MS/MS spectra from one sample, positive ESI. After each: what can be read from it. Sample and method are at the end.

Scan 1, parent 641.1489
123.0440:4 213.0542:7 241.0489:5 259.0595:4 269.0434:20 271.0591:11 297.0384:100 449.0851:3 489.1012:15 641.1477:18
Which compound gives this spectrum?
C31H29O15+; most likely C31H28O15 as [M+H]+. No structure assigned. Collision energy 27.5.
Peak formulas, by exact mass: 641.1477 C31H29O15+ (precursor) | 489.1012 C23H21O12+ (C8H8O3 lost) | 297.0384 C16H9O6+ | 271.0591 C15H11O5+ | 269.0434 C15H9O5+ | 241.0489 C14H9O4+ | 213.0542 C13H9O3+ | 123.0440 C7H7O2+

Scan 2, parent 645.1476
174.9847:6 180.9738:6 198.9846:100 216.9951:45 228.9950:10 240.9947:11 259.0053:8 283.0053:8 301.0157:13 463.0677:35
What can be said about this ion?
Candidate ion formulas, none certain: C21H34NaO21+ 0.20. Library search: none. Collision energy 27.5.

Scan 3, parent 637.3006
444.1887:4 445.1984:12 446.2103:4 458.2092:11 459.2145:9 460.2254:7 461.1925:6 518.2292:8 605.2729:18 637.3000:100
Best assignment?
C37H41N4O6+; most likely C37H40N4O6 as [M+H]+. No structure assigned. Class: Tetrapyrroles and derivatives. Collision energy 27.5.
Peak formulas, by exact mass: 637.3000 C37H41N4O6+ (precursor) | 518.2292 C29H32N3O6+ (C8H9N lost) | 461.1925 C26H27N3O5+• | 446.2103 C31H28NO2+ (C6H13N3O4 lost) | 445.1984 C26H27N3O4+•
Chance of each structure for C37H40N4O6 [M+H]+: C=CC1=C(C)C2=CC3=NC(=C(CC(=O)OC)C4=NC(=CC5=NC(=CC1=N2)C(C)=C5CC)C(C)=C4C(=O)OC)C(CCC(=O)OC)C3C: 0.17 | C=Cc1c2[nH]c(c1C)C=C1NC(=C3c4[nH]c(c(C)c4C(=O)C3C(=O)OC)C=c3[nH]c(c(C=O)c3CC)=C2)C(CCC(=O)OCC)C1C: 0.09 | other: 0.74

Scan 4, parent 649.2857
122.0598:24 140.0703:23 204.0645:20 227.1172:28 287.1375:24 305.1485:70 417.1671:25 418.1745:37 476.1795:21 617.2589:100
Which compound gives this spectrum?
Best ion formula, uncertain: C34H41N4O9+. Collision energy 27.5.
Peak formulas, by exact mass: 617.2589 C33H37N4O8+ (CH4O lost) | 476.1795 C26H26N3O6+ (C8H15NO3 lost) | 418.1745 C24H24N3O4+ | 417.1671 C24H23N3O4+• | 305.1485 C16H21N2O4+ | 227.1172 C14H15N2O+ | 204.0645 C11H10NO3+ | 140.0703 C7H10NO2+ | 122.0598 C7H8NO+

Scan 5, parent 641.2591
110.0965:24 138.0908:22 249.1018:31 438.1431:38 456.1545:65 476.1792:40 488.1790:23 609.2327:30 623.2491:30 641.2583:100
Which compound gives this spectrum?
Likely Cj-PrB, C=CC1=C(C)C(=CC2=NC(=C3c4[nH]c(Cc5[nH]c(C=O)c(C)c5CCO)c(C)c4C(=O)C3C(=O)OC)C(CCC(=O)O)=C2C)NC1=O (C35H36N4O8, [M+H]+). Class: Tetrapyrroles and derivatives. Collision energy 27.5.
Peak formulas, by exact mass: 641.2583 C35H37N4O8+ (precursor) | 623.2491 C35H35N4O7+ (H2O lost) | 609.2327 C34H33N4O7+ (CH4O lost) | 456.1545 C26H22N3O5+ (C9H15NO3 lost) | 438.1431 C26H20N3O4+ | 249.1018 C16H13N2O+ | 138.0908 C8H12NO+ | 110.0965 C7H12N+
Chance of each structure for C35H36N4O8 [M+H]+: Cj-PrB, C=CC1=C(C)C(=CC2=NC(=C3c4[nH]c(Cc5[nH]c(C=O)c(C)c5CCO)c(C)c4C(=O)C3C(=O)OC)C(CCC(=O)O)=C2C)NC1=O: 0.70 | other: 0.30

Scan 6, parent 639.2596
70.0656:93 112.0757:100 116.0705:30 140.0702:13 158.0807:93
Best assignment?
Small ions: 158.0807 C7H12NO3+, 140.0702 C7H10NO2+, 116.0705 C5H10NO2+, 112.0757 C6H10NO+, 70.0656 C4H8N+. Candidate ion formulas, none certain: C26H43N2O16+ 0.47. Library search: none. Collision energy 27.5.

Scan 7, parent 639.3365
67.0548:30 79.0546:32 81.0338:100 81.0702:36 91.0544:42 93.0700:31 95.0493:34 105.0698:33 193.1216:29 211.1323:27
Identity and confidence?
Best ion formula, uncertain: C33H51O12+. Collision energy 27.5.
Peak formulas, by exact mass: 211.1323 C12H19O3+ | 193.1216 C12H17O2+ | 105.0698 C8H9+ | 95.0493 C6H7O+ | 93.0700 C7H9+ | 91.0544 C7H7+ | 81.0702 C6H9+ | 81.0338 C5H5O+ | 79.0546 C6H7+ | 67.0548 C5H7+

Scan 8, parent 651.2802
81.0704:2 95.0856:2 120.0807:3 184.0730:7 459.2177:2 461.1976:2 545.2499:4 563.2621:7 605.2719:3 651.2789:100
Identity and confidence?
Small ions: 120.0807 C8H10N+, 95.0856 C7H11+, 81.0704 C6H9+. No confident formula. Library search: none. Collision energy 27.5.

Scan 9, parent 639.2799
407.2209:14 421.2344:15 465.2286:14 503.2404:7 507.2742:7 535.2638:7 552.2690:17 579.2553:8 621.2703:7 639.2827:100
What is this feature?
Best ion formula, uncertain: C36H39N4O7+. This spectrum alone may not be enough to confirm it. Collision energy 27.5.
Peak formulas, by exact mass: 639.2827 C36H39N4O7+ (precursor) | 621.2703 C36H37N4O6+ (H2O lost) | 503.2404 C29H33N3O5+• | 465.2286 C29H29N4O2+ (C7H10O5 lost) | 407.2209 C26H31O4+

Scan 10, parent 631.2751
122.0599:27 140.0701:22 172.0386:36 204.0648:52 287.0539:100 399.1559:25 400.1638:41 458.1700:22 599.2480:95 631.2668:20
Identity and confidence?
[M+H]+ of C34H38N4O8; a weak lead is C=CC1=C(C)C(=Cc2[nH]c(C3c4[nH]c(CC5NC(=O)C(C)=C5CCO)c(C)c4C(=O)C3C(=O)OC)c(CCC(=O)O)c2C)NC1=O or something close to it. Collision energy 27.5.
Peak formulas, by exact mass: 599.2480 C33H35N4O7+ (CH4O lost) | 458.1700 C26H24N3O5+ (C8H15NO3 lost) | 400.1638 C24H22N3O3+ | 399.1559 C21H23N2O6+ | 287.0539 C15H11O6+ | 204.0648 C11H10NO3+ | 172.0386 C10H6NO2+ | 140.0701 C7H10NO2+ | 122.0599 C7H8NO+
Chance of each structure for C34H38N4O8 [M+H]+: C=CC1=C(C)C(=Cc2[nH]c(C3c4[nH]c(CC5NC(=O)C(C)=C5CCO)c(C)c4C(=O)C3C(=O)OC)c(CCC(=O)O)c2C)NC1=O: 0.38 | C=CC1=C(C)C(c2[nH]c(C3c4[nH]c(Cc5[nH]c(C=O)c(C)c5CCO)c(C)c4C(=O)C3C(=O)OC)c(CCC(=O)O)c2C)NC1=O: 0.06 | other: 0.56

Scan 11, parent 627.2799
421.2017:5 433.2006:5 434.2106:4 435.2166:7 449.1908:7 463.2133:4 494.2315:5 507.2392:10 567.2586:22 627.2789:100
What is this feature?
C35H39N4O7+; most likely C35H38N4O7 as [M+H]+. No structure assigned. Class: Tetrapyrroles and derivatives. Collision energy 27.5.
Peak formulas, by exact mass: 627.2789 C35H39N4O7+ (precursor) | 567.2586 C33H35N4O5+ (C2H4O2 lost) | 507.2392 C31H31N4O3+ (C4H8O4 lost) | 494.2315 C32H32NO4+ (C3H7N3O3 lost) | 463.2133 C29H27N4O2+ (C6H12O5 lost) | 434.2106 C30H28NO2+ (C5H11N3O5 lost)
Chance of each structure for C35H38N4O7 [M+H]+: CCC1c2cc3[nH]c4c(c3C)C(=O)C(O)(C(=O)OC)c4c3nc(cc4[nH]c(cc(n2)C1C)c(C(C)=O)c4C)C(C)C3CCC(=O)O: 0.29 | CC(=O)c1c(C)c2[nH]c1=Cc1[nH]c(c(CCC(=O)O)c1C)C=c1[nH]c(c(CCC(=O)O)c1C)=Cc1[nH]c(c(C)c1CCC(=O)O)C=2 (in silico): 0.03 | other: 0.68

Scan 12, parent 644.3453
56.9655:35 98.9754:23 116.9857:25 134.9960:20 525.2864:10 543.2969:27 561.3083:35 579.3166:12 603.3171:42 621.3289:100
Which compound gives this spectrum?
No confident formula. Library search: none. Collision energy 27.5.

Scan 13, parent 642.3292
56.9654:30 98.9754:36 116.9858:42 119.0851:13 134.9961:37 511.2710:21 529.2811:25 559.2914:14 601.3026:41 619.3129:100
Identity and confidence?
Small ions: 119.0851 C9H11+. No confident formula. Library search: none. Collision energy 27.5.

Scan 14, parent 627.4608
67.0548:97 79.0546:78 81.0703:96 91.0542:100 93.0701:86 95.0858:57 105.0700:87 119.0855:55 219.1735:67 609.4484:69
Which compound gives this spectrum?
Best ion formula, uncertain: C39H63O6+. Collision energy 27.5.
Peak formulas, by exact mass: 219.1735 C15H23O+ | 119.0855 C9H11+ | 105.0700 C8H9+ | 95.0858 C7H11+ | 93.0701 C7H9+ | 91.0542 C7H7+ | 81.0703 C6H9+ | 79.0546 C6H7+ | 67.0548 C5H7+

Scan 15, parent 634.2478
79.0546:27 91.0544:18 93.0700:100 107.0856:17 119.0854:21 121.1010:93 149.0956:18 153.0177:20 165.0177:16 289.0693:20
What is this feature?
Best ion formula, uncertain: C31H40NO13+. Collision energy 27.5.
Peak formulas, by exact mass: 289.0693 C15H13O6+ | 165.0177 C8H5O4+ | 153.0177 C7H5O4+ | 149.0956 C10H13O+ | 121.1010 C9H13+ | 119.0854 C9H11+ | 107.0856 C8H11+ | 93.0700 C7H9+ | 91.0544 C7H7+ | 79.0546 C6H7+

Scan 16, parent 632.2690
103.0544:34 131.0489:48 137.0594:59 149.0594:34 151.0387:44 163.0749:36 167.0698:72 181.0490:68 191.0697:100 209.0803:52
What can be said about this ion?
[M+NH4]+ of C32H38O12; a weak lead is buddlenol C, COc1cc(C(O)C(CO)Oc2c(OC)cc(C3OCC4C(c5cc(OC)c(O)c(OC)c5)OCC34)cc2OC)ccc1O or something close to it. Class: Furanoid lignans. Collision energy 27.5.
Peak formulas, by exact mass: 209.0803 C11H13O4+ | 191.0697 C11H11O3+ | 181.0490 C9H9O4+ | 167.0698 C9H11O3+ | 163.0749 C10H11O2+ | 151.0387 C8H7O3+ | 149.0594 C9H9O2+ | 137.0594 C8H9O2+ | 131.0489 C9H7O+ | 103.0544 C8H7+

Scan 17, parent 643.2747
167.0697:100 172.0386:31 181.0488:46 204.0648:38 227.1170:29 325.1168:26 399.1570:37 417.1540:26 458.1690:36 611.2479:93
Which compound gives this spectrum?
[M+H]+ of C35H38N4O8; best candidate, uncertain: Ep-PxB-6, C=CC1=C(C)C(=Cc2[nH]c(C3c4[nH]c(Cc5[nH]c(C=O)c(C)c5CCO)c(C)c4C(=O)C3C(=O)OC)c(CCC(=O)O)c2C)NC1=O. Class: Tetrapyrroles and derivatives. Collision energy 27.5.
Peak formulas, by exact mass: 611.2479 C34H35N4O7+ (CH4O lost) | 458.1690 C26H24N3O5+ (C9H15NO3 lost) | 399.1570 C24H21N3O3+• | 325.1168 C18H17N2O4+ | 227.1170 C14H15N2O+ | 204.0648 C11H10NO3+ | 181.0488 C9H9O4+ | 172.0386 C10H6NO2+ | 167.0697 C9H11O3+
Chance of each structure for C35H38N4O8 [M+H]+: Ep-PxB-6, C=CC1=C(C)C(=Cc2[nH]c(C3c4[nH]c(Cc5[nH]c(C=O)c(C)c5CCO)c(C)c4C(=O)C3C(=O)OC)c(CCC(=O)O)c2C)NC1=O: 0.57 | other: 0.43

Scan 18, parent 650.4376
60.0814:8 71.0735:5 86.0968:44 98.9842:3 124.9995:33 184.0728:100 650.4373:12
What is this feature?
Probably PC 25:1;O, C33H65NO9P, as [M]+. Collision energy 27.5.
Peak formulas, by exact mass: 650.4373 C33H65NO9P+ (precursor) | 184.0728 C5H15NO4P+ | 124.9995 C2H6O4P+ | 86.0968 C5H12N+ | 60.0814 C3H10N+

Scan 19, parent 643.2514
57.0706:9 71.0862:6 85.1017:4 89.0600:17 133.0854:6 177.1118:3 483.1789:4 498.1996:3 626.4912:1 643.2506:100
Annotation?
Small ions: 133.0854 C6H13O3+, 89.0600 C4H9O2+, 85.1017 C6H13+. No confident formula. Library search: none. Collision energy 27.5.

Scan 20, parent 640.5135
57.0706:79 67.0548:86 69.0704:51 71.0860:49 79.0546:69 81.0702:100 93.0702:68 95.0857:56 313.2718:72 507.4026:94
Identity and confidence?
C37H70NO7+; most likely C37H66O7 as [M+NH4]+. No structure assigned. Collision energy 27.5.
Peak formulas, by exact mass: 507.4026 C31H55O5+ (C6H15NO2 lost) | 95.0857 C7H11+ | 93.0702 C7H9+ | 81.0702 C6H9+ | 79.0546 C6H7+ | 71.0860 C5H11+ | 69.0704 C5H9+ | 67.0548 C5H7+ | 57.0706 C4H9+

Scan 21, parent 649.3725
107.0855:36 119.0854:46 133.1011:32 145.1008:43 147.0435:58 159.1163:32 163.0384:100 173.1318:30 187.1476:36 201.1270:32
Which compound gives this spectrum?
C39H53O8+; most likely C39H52O8 as [M+H]+. No structure assigned. Collision energy 27.5.
Peak formulas, by exact mass: 201.1270 C14H17O+ | 187.1476 C14H19+ | 173.1318 C13H17+ | 163.0384 C9H7O3+ | 159.1163 C12H15+ | 147.0435 C9H7O2+ | 145.1008 C11H13+ | 133.1011 C10H13+ | 119.0854 C9H11+ | 107.0855 C8H11+

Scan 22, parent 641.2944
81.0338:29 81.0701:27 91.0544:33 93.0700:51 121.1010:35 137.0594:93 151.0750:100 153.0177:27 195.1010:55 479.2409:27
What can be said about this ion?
Best ion formula, uncertain: C35H45O11+. Collision energy 27.5.
Peak formulas, by exact mass: 479.2409 C29H35O6+ (C6H10O5 lost) | 195.1010 C11H15O3+ | 153.0177 C7H5O4+ | 151.0750 C9H11O2+ | 137.0594 C8H9O2+ | 121.1010 C9H13+ | 93.0700 C7H9+ | 91.0544 C7H7+ | 81.0701 C6H9+ | 81.0338 C5H5O+

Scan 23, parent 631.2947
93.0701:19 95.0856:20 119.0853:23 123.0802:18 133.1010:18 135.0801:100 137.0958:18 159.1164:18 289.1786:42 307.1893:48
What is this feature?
Best ion formula, uncertain: C30H47O14+. Collision energy 27.5.
Peak formulas, by exact mass: 307.1893 C18H27O4+ | 289.1786 C18H25O3+ | 159.1164 C12H15+ | 137.0958 C9H13O+ | 135.0801 C9H11O+ | 133.1010 C10H13+ | 123.0802 C8H11O+ | 119.0853 C9H11+ | 95.0856 C7H11+ | 93.0701 C7H9+

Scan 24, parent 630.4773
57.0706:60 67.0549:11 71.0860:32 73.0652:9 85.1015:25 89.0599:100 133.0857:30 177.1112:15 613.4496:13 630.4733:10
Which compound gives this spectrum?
[M+NH4]+ of C31H64O11; a weak lead is CCCCCCCCCCCOCCOCCOCCOCCOCCOCCOCCOCCOCCOCCO or something close to it. Collision energy 27.5.
Peak formulas, by exact mass: 630.4733 C31H68NO11+ (precursor) | 613.4496 C31H65O11+ (NH3 lost) | 177.1112 C8H17O4+ | 133.0857 C6H13O3+ | 89.0599 C4H9O2+ | 85.1015 C6H13+ | 73.0652 C4H9O+ | 71.0860 C5H11+ | 67.0549 C5H7+ | 57.0706 C4H9+
Chance of each structure for C31H64O11 [M+NH4]+: CCCCCCCCCCCOCCOCCOCCOCCOCCOCCOCCOCCOCCOCCO: 0.59 | other: 0.41

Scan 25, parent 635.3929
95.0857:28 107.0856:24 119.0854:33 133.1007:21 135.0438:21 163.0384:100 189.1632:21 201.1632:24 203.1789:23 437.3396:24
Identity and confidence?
[M+H]+ of C39H54O7; a weak lead is CC1(C)CCC2(C(=O)O)CCC3(C)C(=CCC4C5(C)CC(O)C(OC(=O)C=Cc6ccc(O)c(O)c6)C(C)(C)C5CCC43C)C2C1 or something close to it. Collision energy 27.5.
Peak formulas, by exact mass: 437.3396 C30H45O2+ (C9H10O5 lost) | 203.1789 C15H23+ | 201.1632 C15H21+ | 189.1632 C14H21+ | 163.0384 C9H7O3+ | 135.0438 C8H7O2+ | 133.1007 C10H13+ | 119.0854 C9H11+ | 107.0856 C8H11+ | 95.0857 C7H11+
Chance of each structure for C39H54O7 [M+H]+: 2-O-caffeoyl maslinic acid, CC1(C)CCC2(C(=O)O)CCC3(C)C(=CCC4C5(C)CC(OC(=O)C=Cc6ccc(O)c(O)c6)C(O)C(C)(C)C5CCC43C)C2C1: 0.08 | CC1(C)CCC2(C(=O)O)CCC3(C)C(=CCC4C5(C)CC(O)C(OC(=O)C=Cc6ccc(O)c(O)c6)C(C)(C)C5CCC43C)C2C1: 0.03 | other: 0.89

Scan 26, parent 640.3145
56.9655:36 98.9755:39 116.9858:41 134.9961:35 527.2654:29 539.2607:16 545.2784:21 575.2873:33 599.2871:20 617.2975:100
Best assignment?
No confident formula. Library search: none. Collision energy 27.5.

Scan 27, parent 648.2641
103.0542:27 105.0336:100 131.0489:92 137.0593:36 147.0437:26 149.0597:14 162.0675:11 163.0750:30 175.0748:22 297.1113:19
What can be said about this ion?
Best ion formula, uncertain: C32H42NO13+. Collision energy 27.5.
Peak formulas, by exact mass: 297.1113 C18H17O4+ | 175.0748 C11H11O2+ | 163.0750 C10H11O2+ | 162.0675 C10H10O2+• | 149.0597 C9H9O2+ | 147.0437 C9H7O2+ | 137.0593 C8H9O2+ | 131.0489 C9H7O+ | 105.0336 C7H5O+ | 103.0542 C8H7+

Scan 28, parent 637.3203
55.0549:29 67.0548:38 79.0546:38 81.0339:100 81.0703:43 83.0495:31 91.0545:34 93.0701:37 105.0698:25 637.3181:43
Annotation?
Best ion formula, uncertain: C33H49O12+. Collision energy 27.5.
Peak formulas, by exact mass: 637.3181 C33H49O12+ (precursor) | 105.0698 C8H9+ | 93.0701 C7H9+ | 91.0545 C7H7+ | 83.0495 C5H7O+ | 81.0703 C6H9+ | 81.0339 C5H5O+ | 79.0546 C6H7+ | 67.0548 C5H7+ | 55.0549 C4H7+

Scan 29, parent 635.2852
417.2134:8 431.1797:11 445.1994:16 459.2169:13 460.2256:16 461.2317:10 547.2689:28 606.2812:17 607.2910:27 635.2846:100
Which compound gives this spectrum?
C37H39N4O6+; most likely C37H38N4O6 as [M+H]+. No structure assigned. Collision energy 27.5.
Peak formulas, by exact mass: 635.2846 C37H39N4O6+ (precursor) | 607.2910 C36H39N4O5+ (CO lost) | 606.2812 C36H38N4O5+• | 547.2689 C34H35N4O3+ (C3H4O3 lost) | 460.2256 C32H30NO2+ (C5H9N3O4 lost) | 431.1797 C34H23+ | 417.2134 C21H29N4O5+

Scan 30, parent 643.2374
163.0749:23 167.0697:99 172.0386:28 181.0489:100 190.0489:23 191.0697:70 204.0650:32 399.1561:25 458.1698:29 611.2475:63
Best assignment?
No confident formula. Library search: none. Collision energy 27.5.

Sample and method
Species named by the depositors: Nerium oleander
Instrument: Q Exactive
Title: Reference metabolome of Nerium oleander, several tissues, redundant spectra removed
